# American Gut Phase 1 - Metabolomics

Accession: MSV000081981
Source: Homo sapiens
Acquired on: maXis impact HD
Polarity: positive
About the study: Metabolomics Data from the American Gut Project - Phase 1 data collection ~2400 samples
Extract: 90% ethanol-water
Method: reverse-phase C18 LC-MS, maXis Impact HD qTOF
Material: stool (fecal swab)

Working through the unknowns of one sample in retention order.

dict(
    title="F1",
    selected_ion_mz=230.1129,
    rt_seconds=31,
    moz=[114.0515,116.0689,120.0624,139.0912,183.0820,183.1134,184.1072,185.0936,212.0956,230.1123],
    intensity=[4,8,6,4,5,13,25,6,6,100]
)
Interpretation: Losses from the precursor: CH2O2 to 184.1072.

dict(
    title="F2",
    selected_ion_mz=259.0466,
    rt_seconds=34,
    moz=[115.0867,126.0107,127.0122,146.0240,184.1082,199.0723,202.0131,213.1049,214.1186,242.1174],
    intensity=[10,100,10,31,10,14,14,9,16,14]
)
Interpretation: Fragments with one fitting formula: 115.0867 C5H11N2O+.

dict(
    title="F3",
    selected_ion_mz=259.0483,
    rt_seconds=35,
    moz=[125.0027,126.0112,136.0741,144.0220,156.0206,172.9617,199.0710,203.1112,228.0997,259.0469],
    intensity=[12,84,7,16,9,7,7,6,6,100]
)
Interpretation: C8H11N4O4S+; most likely C8H10N4O4S as [M+H]+. No structure assigned. This scan alone may not settle the call. Estimated probability 0.74.
Peak assignments: 259.0469 C8H11N4O4S+ (precursor) | 199.0710 C8H11N2O4+ loss of N2S | 144.0220 C4H6N3OS+ loss of C4H5NO3 | 126.0112 C4H4N3S+ loss of C4H7NO4 | 125.0027 C4H3N3S+•
Candidates for C8H10N4O4S [M+H]+, with the chance of each: CON=C(C(=O)NCC(=O)O)c1csc(N)n1 (in silico) 0.14 | none of these 0.86

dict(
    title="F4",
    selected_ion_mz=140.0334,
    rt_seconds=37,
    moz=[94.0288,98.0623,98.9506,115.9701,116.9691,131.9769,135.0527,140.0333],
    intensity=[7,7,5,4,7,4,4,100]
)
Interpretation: Tentative composition C6H6NO3+. This scan alone may not settle the call.

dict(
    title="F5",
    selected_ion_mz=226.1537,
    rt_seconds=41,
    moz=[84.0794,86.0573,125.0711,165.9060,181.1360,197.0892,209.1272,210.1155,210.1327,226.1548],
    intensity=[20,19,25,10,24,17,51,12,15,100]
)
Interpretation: Tentative composition C11H20N3O2+. This scan alone may not settle the call.

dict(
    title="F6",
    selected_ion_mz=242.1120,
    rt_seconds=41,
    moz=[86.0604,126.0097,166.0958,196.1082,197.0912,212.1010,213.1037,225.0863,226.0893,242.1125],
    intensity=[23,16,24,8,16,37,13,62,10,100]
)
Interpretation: Losses from the precursor: CH2O to 212.1010, CH3NO to 197.0912. Tentative formulas, best first: C10H16N3O4+, score 0.80. Top candidate: [M+H]+ of C10H15N3O4. If C10H16N3O4+: fragment formulas: 225.0863 C10H13N2O4+, 212.1010 C9H14N3O3+, 197.0912 C9H13N2O3+, 196.1082 C9H14N3O2+, 166.0958 C8H12N3O+, 86.0604 C4H8NO+.

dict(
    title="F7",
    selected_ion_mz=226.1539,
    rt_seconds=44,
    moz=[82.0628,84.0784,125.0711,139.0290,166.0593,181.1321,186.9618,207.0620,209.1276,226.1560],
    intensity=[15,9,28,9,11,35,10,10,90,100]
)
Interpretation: Losses from the precursor: NH3 to 209.1276, CH3NO to 181.1321. Tentative formulas, best first: C11H20N3O2+, score 0.73. Top candidate: [M+H]+ of C11H19N3O2. If C11H20N3O2+: assigned ions: 209.1276 C11H17N2O2+, 181.1321 C10H17N2O+, 125.0711 C6H9N2O+.

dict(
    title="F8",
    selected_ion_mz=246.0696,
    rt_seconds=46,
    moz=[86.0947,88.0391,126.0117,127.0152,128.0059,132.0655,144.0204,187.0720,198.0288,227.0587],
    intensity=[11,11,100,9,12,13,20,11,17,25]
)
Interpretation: Fragments with one fitting formula: 88.0391 C3H6NO2+.

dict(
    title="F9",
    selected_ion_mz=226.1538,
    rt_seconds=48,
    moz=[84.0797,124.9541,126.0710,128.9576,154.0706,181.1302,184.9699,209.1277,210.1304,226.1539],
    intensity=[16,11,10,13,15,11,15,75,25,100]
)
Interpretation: Ion formula C11H20N3O2+; adduct and structure open. This scan alone may not settle the call.

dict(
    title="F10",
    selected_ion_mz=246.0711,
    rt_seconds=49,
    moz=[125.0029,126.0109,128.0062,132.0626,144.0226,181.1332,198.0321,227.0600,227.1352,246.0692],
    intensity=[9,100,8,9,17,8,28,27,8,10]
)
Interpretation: Reads as iron adduct ion (FeC10H22OS+). Estimated probability 0.53.

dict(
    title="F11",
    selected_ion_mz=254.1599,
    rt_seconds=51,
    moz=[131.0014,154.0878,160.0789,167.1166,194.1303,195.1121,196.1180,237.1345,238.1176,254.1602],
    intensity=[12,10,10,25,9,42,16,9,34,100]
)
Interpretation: Ion formula C11H20N5O2+; adduct and structure open. This scan alone may not settle the call.

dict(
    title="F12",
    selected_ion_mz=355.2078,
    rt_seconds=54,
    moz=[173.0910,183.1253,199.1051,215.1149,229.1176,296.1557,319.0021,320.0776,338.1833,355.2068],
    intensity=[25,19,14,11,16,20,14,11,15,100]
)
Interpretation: Tentative formulas, best first: C15H35N2O3S2+, score 0.20; C14H31N2O8+, score 0.18.

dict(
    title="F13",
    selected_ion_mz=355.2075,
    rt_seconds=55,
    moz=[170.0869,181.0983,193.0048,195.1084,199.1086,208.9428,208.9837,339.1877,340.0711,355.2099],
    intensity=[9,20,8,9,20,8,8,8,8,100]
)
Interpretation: No annotation.

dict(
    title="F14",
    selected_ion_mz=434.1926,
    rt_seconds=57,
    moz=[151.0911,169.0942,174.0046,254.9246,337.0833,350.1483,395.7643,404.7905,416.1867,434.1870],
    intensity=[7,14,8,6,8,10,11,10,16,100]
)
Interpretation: Unassigned.

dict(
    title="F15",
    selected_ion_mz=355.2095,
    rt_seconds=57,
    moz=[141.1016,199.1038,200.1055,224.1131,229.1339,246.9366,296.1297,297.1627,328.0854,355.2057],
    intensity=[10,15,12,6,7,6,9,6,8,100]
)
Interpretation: Fragments with one fitting formula: 141.1016 C7H13N2O+.

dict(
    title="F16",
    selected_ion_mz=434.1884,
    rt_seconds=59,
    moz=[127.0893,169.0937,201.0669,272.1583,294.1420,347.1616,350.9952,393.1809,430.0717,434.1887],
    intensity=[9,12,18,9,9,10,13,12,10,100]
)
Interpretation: Tentative composition C25H28N3O2S+. This scan alone may not settle the call.

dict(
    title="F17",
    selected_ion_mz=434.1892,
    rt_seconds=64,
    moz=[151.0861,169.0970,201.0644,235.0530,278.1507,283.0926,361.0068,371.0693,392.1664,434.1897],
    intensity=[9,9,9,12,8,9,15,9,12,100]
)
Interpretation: Tentative composition C25H28N3O2S+. This scan alone may not settle the call.

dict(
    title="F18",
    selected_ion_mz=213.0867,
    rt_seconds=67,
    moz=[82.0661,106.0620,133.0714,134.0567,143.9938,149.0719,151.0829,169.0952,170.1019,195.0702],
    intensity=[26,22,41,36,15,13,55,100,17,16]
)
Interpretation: Losses from the precursor: CO2 to 169.0952.

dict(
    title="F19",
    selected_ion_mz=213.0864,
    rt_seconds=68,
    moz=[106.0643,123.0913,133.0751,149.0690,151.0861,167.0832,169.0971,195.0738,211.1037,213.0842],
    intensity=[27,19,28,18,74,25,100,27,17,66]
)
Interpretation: Losses from the precursor: CO2 to 169.0971, CH2O2 + H2O to 149.0690. Tentative formulas, best first: C9H13N2O4+, score 0.94. Top candidate: [M+H]+ of C9H12N2O4. If C9H13N2O4+: main product ions: 169.0971 C8H13N2O2+, 151.0861 C8H11N2O+, 133.0751 C8H9N2+, 123.0913 C7H11N2+, 106.0643 C7H8N+.

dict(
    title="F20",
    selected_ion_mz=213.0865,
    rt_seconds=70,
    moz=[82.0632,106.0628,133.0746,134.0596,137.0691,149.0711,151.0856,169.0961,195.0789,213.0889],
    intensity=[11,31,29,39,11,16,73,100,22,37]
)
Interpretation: C9H13N2O4+; most likely C9H12N2O4 as [M+H]+. No structure assigned. Estimated probability 0.84.
Peak assignments: 169.0961 C8H13N2O2+ loss of CO2 | 151.0856 C8H11N2O+ loss of CH2O3 | 149.0711 C8H9N2O+ loss of CH2O2 + H2O | 134.0596 C8H8NO+ loss of CH5NO3 | 133.0746 C8H9N2+ loss of CH4O4

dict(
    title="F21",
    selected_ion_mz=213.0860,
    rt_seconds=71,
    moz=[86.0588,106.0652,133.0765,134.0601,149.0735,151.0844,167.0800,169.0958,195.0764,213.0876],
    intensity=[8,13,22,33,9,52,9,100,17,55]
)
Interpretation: Losses from the precursor: CO2 to 169.0958. Fragments with one fitting formula: 106.0652 C7H8N+, 86.0588 C4H8NO+.

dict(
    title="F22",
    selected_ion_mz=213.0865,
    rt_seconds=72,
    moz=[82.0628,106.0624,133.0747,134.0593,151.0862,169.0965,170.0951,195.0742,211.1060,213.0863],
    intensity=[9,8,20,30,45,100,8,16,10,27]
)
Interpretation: C9H13N2O4+; most likely C9H12N2O4 as [M+H]+. No structure assigned. Estimated probability 0.83.
Peak assignments: 213.0863 C9H13N2O4+ (precursor) | 169.0965 C8H13N2O2+ loss of CO2 | 151.0862 C8H11N2O+ loss of CH2O3 | 134.0593 C8H8NO+ loss of CH5NO3 | 133.0747 C8H9N2+ loss of CH4O4

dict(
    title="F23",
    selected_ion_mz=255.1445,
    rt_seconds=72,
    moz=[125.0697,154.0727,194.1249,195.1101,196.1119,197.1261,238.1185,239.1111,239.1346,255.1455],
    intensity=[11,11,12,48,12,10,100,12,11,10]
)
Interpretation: Tentative composition C11H19N4O3+. This scan alone may not settle the call. Estimated probability 0.69.
Peak assignments: 255.1455 C11H19N4O3+ (precursor) | 238.1185 C11H16N3O3+ loss of NH3 | 154.0727 C7H10N2O2+• | 125.0697 C6H9N2O+ loss of C5H10N2O2

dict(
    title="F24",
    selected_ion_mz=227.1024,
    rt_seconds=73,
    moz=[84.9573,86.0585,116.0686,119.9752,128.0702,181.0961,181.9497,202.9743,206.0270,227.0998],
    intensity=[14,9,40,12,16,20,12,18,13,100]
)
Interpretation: Losses from the precursor: CH2O2 to 181.0961. Fragments with one fitting formula: 128.0702 C6H10NO2+.

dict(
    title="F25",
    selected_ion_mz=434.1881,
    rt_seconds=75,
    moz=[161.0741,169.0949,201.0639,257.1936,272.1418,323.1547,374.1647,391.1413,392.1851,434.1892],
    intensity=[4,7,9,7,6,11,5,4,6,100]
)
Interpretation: Tentative composition C25H28N3O2S+. This scan alone may not settle the call.

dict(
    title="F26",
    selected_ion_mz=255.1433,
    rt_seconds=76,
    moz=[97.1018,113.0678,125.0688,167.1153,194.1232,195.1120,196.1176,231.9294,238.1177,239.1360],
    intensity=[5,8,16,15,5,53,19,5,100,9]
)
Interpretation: Tentative composition C11H19N4O3+. This scan alone may not settle the call. Estimated probability 0.65.
Peak assignments: 238.1177 C11H16N3O3+ loss of NH3 | 195.1120 C10H15N2O2+ loss of CH4N2O

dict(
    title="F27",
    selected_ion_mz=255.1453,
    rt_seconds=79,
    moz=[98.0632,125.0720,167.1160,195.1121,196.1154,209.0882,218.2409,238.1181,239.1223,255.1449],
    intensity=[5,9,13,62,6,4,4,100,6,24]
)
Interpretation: Tentative composition C11H19N4O3+. This scan alone may not settle the call. Estimated probability 0.69.
Peak assignments: 255.1449 C11H19N4O3+ (precursor) | 238.1181 C11H16N3O3+ loss of NH3 | 195.1121 C10H15N2O2+ loss of CH4N2O

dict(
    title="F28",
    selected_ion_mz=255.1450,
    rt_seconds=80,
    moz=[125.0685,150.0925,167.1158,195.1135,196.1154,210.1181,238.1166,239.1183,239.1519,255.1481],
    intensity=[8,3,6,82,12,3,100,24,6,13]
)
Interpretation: Tentative composition C11H19N4O3+. This scan alone may not settle the call.

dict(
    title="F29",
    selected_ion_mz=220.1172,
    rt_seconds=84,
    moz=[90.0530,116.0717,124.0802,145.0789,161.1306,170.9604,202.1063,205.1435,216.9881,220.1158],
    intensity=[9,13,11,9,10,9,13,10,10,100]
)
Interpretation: C9H18NO5+; most likely C9H17NO5 as [M+H]+. No structure assigned.

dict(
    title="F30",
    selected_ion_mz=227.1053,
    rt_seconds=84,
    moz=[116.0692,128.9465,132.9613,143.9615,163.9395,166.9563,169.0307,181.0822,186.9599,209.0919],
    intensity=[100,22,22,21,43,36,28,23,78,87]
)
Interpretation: Not annotated.

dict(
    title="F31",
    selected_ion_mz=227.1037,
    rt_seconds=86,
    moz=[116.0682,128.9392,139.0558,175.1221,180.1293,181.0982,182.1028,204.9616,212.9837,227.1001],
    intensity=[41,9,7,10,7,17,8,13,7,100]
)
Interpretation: Ion formula C10H15N2O4+; adduct and structure open. This scan alone may not settle the call.

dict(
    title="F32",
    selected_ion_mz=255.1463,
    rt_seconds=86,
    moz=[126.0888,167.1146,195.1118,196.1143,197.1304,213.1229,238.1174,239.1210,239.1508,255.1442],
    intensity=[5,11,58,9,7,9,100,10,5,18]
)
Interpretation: Tentative composition C11H19N4O3+. This scan alone may not settle the call. Estimated probability 0.56.
Peak assignments: 255.1442 C11H19N4O3+ (precursor) | 238.1174 C11H16N3O3+ loss of NH3 | 213.1229 C10H17N2O3+ loss of CH2N2 | 195.1118 C10H15N2O2+ loss of CH4N2O
Candidates for C11H18N4O3 [M+H]+, with the chance of each: NC(=O)NCCCC1NC(=O)C2CCCN2C1=O (in silico) 0.11 | none of these 0.89

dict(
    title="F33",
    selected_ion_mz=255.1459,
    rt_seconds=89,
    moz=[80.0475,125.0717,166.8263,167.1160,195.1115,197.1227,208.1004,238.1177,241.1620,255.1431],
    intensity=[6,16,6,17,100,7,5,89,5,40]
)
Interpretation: Tentative composition C11H19N4O3+. This scan alone may not settle the call. Estimated probability 0.59.
Peak assignments: 255.1431 C11H19N4O3+ (precursor) | 238.1177 C11H16N3O3+ loss of NH3 | 195.1115 C10H15N2O2+ loss of CH4N2O
Candidates for C11H18N4O3 [M+H]+, with the chance of each: NC(=O)NCCCC1NC(=O)C2CCCN2C1=O (in silico) 0.11 | none of these 0.89

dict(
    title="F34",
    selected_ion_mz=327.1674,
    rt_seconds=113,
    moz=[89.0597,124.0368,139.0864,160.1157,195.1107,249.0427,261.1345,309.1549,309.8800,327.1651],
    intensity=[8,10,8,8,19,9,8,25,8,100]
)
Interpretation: Losses from the precursor: H2O to 309.1549. Fragments with one fitting formula: 139.0864 C7H11N2O+, 89.0597 C4H9O2+.
